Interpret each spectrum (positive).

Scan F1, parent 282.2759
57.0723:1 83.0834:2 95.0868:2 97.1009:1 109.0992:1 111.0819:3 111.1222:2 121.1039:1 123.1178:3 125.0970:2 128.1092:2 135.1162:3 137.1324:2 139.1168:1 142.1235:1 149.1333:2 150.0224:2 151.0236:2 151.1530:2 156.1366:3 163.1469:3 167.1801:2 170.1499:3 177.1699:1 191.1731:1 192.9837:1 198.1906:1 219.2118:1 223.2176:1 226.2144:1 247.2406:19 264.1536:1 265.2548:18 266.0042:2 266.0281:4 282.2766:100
Tentative composition C18H36NO+. This scan alone may not settle the call. Observed at 23.6 min.

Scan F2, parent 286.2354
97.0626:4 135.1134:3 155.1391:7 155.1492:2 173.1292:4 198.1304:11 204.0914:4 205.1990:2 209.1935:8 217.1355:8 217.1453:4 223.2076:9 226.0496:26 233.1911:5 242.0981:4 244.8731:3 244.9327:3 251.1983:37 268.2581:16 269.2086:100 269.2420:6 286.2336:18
Tentative composition C16H32NO3+. This scan alone may not settle the call. Observed at 21.9 min.

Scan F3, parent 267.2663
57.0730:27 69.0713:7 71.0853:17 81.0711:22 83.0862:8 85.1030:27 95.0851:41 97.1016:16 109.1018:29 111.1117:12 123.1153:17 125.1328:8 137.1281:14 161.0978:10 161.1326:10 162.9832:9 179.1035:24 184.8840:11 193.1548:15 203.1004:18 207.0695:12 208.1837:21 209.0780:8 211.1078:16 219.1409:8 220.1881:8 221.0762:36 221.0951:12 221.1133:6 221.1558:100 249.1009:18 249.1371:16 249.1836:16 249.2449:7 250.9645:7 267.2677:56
The ion is C18H35O+. Observed at 24.6 min.

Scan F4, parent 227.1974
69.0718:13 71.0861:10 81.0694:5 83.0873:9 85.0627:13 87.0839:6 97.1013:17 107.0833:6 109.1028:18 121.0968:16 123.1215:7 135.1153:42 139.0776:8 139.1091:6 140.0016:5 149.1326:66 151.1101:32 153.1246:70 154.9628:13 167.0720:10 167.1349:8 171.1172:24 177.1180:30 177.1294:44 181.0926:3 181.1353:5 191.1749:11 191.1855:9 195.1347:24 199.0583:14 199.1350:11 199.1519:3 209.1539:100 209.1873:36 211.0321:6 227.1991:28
The ion is C14H27O2+. This scan alone may not settle the call. Observed at 22.2 min.

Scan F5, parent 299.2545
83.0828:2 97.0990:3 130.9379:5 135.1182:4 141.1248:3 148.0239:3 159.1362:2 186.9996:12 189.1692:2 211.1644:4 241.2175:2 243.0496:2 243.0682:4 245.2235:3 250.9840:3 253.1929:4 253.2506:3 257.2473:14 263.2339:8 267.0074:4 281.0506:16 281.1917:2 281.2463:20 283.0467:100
Tentative composition C18H35O3+. Some main peaks are unassigned, so the spectrum may be mixed. Observed at 22.6 min.

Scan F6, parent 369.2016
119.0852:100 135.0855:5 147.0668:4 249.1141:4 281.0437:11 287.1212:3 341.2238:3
Tentative composition C23H29O4+. This scan alone may not settle the call. Confidence 0.76. Observed at 23.4 min.
Peak assignments: m/z 119.0852 C9H11+

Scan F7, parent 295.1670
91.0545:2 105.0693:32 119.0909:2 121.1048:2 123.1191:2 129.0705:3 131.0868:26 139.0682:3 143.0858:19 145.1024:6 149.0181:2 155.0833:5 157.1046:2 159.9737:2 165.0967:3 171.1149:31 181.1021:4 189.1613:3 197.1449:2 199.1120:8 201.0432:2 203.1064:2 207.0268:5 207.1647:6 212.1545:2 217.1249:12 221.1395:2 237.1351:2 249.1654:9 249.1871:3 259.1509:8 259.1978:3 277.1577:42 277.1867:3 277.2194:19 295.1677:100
The ion is C20H23O2+. This scan alone may not settle the call. Observed at 22.5 min.

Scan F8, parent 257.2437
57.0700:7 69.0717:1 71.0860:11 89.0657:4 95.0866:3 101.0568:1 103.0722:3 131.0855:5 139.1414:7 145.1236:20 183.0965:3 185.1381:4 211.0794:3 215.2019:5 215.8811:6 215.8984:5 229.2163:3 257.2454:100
Tentative composition C16H33O2+. This scan alone may not settle the call. Observed at 24.3 min.

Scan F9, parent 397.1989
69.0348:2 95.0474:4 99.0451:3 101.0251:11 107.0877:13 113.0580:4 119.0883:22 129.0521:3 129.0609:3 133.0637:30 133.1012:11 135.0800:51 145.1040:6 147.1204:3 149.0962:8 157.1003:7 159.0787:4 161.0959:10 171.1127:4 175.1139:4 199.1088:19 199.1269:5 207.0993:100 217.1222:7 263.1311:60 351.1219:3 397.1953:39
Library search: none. No confident formula. Fragments with one fitting formula: 157.1003 C12H13+, 149.0962 C10H13O+, 133.1012 C10H13+. Observed at 23.1 min.

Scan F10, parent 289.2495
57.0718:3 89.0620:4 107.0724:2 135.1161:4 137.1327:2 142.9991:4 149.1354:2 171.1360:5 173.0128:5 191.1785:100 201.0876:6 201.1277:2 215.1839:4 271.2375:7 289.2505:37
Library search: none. Formula candidates: C20H33O+ (score 0.81, explains 32%). Observed at 22.7 min.

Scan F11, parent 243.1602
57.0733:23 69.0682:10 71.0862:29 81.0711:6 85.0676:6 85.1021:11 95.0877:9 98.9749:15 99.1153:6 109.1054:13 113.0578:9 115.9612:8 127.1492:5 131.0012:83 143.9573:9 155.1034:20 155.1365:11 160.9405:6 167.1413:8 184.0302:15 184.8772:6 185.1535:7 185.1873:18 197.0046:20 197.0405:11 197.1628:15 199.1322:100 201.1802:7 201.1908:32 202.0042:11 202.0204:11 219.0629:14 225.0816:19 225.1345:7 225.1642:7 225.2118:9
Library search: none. No confident formula. Fragments with one fitting formula: 85.1021 C6H13+, 71.0862 C5H11+. Observed at 24.6 min.

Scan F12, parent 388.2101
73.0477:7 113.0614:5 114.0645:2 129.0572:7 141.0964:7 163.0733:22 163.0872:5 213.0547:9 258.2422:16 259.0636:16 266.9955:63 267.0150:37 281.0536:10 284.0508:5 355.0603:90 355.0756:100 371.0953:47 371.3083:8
Likely siloxane background ion. This scan alone may not settle the call. Confidence 0.93. Observed at 22.0 min.

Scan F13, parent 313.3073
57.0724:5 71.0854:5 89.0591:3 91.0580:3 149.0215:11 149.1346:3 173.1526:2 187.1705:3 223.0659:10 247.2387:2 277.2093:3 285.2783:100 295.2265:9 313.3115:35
Tentative composition C20H41O2+. This scan alone may not settle the call. Confidence 0.76. Observed at 25.4 min.
Peak assignments: m/z 71.0854 C5H11+; m/z 285.2783 C18H37O2+ loss of C2H4; m/z 313.3115 C20H41O2+ precursor
Ranked candidates for C20H40O2 [M+H]+: ethyl stearate, CCCCCCCCCCCCCCCCCC(=O)OCC: 0.14; something else: 0.86

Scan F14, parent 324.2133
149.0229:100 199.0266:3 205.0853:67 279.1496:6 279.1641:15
Likely formula C18H26O4 ([M+NH4]+, ion C18H30NO4+). Class: Benzene and substituted derivatives. This scan alone may not settle the call. Confidence 0.88. Observed at 22.3 min.
Peak assignments: m/z 149.0229 C8H5O3+

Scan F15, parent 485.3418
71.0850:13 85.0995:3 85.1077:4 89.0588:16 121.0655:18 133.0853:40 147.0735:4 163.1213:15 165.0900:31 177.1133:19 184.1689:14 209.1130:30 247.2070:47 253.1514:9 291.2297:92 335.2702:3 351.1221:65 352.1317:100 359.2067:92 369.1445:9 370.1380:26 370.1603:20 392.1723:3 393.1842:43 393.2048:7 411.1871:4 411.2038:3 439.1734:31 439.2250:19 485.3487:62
Tentative composition C27H49O7+. This scan alone may not settle the call. Observed at 22.5 min.

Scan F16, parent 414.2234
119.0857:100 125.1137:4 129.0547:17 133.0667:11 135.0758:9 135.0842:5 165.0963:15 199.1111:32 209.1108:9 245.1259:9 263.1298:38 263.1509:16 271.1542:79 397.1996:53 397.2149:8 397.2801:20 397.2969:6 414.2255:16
The ion is C24H32NO5+. This scan alone may not settle the call. Confidence 0.97. Observed at 22.6 min.
Peak assignments: m/z 119.0857 C9H11+; m/z 129.0547 C6H9O3+; m/z 199.1111 C14H15O+; m/z 263.1298 C18H17NO+•; m/z 263.1509 C15H21NO3+•; m/z 271.1542 C14H23O5+; m/z 397.1996 C24H29O5+ loss of NH3; m/z 414.2255 C24H32NO5+ precursor

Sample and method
Sample origin: Aspergillus sydowii
Acquired on: TripleTOF 5600
Preparation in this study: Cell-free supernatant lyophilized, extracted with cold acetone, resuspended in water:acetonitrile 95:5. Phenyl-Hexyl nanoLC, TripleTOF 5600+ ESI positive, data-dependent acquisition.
Sample metadata: material: culture supernatant; method: TripleTOF 5600+ positive, Phenyl-Hexyl nanoLC; time: 4 days; strain: EXF-12860; treatment: 5.13 M NaCl
Data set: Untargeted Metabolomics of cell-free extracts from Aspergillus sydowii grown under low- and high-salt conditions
